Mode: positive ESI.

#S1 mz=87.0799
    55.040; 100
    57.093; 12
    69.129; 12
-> The ion is C5H11O+. A better scan would help confirm this. Much of the strong signal is not assigned to this ion. Retention 805 s.

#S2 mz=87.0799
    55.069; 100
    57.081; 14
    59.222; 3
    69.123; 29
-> The ion is C5H11O+. A better scan would help confirm this. Much of the strong signal is not assigned to this ion. Retention 818 s.

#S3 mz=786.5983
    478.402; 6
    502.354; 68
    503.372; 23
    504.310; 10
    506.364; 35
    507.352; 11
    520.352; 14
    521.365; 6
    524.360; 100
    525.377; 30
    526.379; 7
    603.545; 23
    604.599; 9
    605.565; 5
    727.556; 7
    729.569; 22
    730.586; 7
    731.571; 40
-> Ion formula probably C44H85NO8P+. Estimated probability 0.55. Retention 807 s.
Assigned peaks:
- 478.402 = C26H57NO4P+
- 502.354 = C23H53NO8P+
- 504.310 = C25H47NO7P+
- 521.365 = C27H54O7P+

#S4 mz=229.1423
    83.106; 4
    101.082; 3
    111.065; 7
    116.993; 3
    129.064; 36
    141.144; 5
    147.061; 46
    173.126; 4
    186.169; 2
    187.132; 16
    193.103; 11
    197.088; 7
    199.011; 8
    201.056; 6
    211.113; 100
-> Ion formula probably C12H21O4+. A better scan would help confirm this. Much of the strong signal is not assigned to this ion. Retention 809 s.

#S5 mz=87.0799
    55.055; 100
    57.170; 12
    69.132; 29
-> Likely formula C5H10O ([M+H]+, ion C5H11O+). Likely class: Organooxygen compounds. A better scan would help confirm this. Estimated probability 0.90. Retention 817 s.
Candidates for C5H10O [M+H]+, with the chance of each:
- 16% Isovaleraldehyde, CC(C)CC=O
- 8% 2-methylbutanal, CCC(C)C=O
- 5% 2-methyl-3-buten-2-ol, C=CC(C)(C)O
- 3% 2-penten-1-ol, CCC=CCO
- 68% something else
Assigned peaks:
- 55.055 = C4H7+

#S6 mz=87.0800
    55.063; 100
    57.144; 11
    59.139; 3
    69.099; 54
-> Ion formula probably C5H11O+. A better scan would help confirm this. Much of the strong signal is not assigned to this ion. Retention 846 s.

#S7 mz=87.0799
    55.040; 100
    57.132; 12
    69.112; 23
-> Ion formula probably C5H11O+. A better scan would help confirm this. Much of the strong signal is not assigned to this ion. Retention 814 s.

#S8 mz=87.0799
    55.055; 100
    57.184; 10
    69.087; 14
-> Likely formula C5H10O ([M+H]+, ion C5H11O+). Likely class: Organooxygen compounds. A better scan would help confirm this. Estimated probability 0.91. Retention 803 s.
Candidates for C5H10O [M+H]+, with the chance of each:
- 6% Pentanal, CCCCC=O
- 5% 2-Pentanone, CCCC(C)=O
- 4% Isovaleraldehyde, CC(C)CC=O
- 85% something else
Assigned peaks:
- 55.055 = C4H7+

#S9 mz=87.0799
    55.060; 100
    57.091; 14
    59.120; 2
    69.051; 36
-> The ion is C5H11O+. A better scan would help confirm this. Much of the strong signal is not assigned to this ion. Retention 827 s.

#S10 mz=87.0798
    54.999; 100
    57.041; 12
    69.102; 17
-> Ion formula probably C5H11O+. A better scan would help confirm this. Much of the strong signal is not assigned to this ion. Retention 802 s.

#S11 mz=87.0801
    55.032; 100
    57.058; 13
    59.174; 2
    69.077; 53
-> Ion formula probably C5H11O+. A better scan would help confirm this. Much of the strong signal is not assigned to this ion. Retention 844 s.

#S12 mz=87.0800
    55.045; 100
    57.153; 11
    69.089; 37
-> The ion is C5H11O+. A better scan would help confirm this. Much of the strong signal is not assigned to this ion. Retention 831 s.

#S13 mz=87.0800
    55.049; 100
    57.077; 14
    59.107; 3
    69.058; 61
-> Ion formula probably C5H11O+. Much of the strong signal is not assigned to this ion. Retention 851 s.

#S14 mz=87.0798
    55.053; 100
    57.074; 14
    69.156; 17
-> Ion formula probably C5H11O+. A better scan would help confirm this. Much of the strong signal is not assigned to this ion. Retention 804 s.

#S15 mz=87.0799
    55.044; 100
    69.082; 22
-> Ion formula probably C5H11O+. A better scan would help confirm this. Much of the strong signal is not assigned to this ion. Retention 811 s.

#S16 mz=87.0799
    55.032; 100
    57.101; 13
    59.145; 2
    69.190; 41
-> The ion is C5H11O+. A better scan would help confirm this. Much of the strong signal is not assigned to this ion. Retention 830 s.

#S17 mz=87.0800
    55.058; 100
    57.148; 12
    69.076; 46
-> The ion is C5H11O+. A better scan would help confirm this. Much of the strong signal is not assigned to this ion. Retention 838 s.

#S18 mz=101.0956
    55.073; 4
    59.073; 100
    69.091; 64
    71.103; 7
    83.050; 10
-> Ion formula probably C6H13O+. Much of the strong signal is not assigned to this ion. Retention 811 s.

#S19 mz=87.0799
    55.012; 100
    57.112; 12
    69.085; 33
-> Ion formula probably C5H11O+. Much of the strong signal is not assigned to this ion. Retention 822 s.

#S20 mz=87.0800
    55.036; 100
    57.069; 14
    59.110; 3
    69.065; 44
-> Ion formula probably C5H11O+. A better scan would help confirm this. Much of the strong signal is not assigned to this ion. Retention 841 s.

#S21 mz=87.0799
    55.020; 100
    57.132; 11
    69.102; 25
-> Ion formula probably C5H11O+. A better scan would help confirm this. Much of the strong signal is not assigned to this ion. Retention 809 s.

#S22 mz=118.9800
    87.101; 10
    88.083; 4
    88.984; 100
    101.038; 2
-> Reads as inorganic or metal-containing ion. A better scan would help confirm this. Estimated probability 0.78. Retention 841 s.

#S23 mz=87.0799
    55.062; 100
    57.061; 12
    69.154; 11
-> Ion formula probably C5H11O+. A better scan would help confirm this. Much of the strong signal is not assigned to this ion. Retention 800 s.

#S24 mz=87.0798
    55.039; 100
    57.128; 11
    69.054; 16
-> Ion formula probably C5H11O+. A better scan would help confirm this. Much of the strong signal is not assigned to this ion. Retention 806 s.

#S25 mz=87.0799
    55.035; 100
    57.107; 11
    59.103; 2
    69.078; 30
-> Ion formula probably C5H11O+. A better scan would help confirm this. Much of the strong signal is not assigned to this ion. Retention 828 s.

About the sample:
Species: Homo sapiens
MS platform: LTQ Orbitrap Velos (Thermo Scientific)
Material: maternal plasma
Data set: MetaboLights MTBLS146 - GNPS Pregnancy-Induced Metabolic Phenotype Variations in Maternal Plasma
Keywords: Homo sapiens
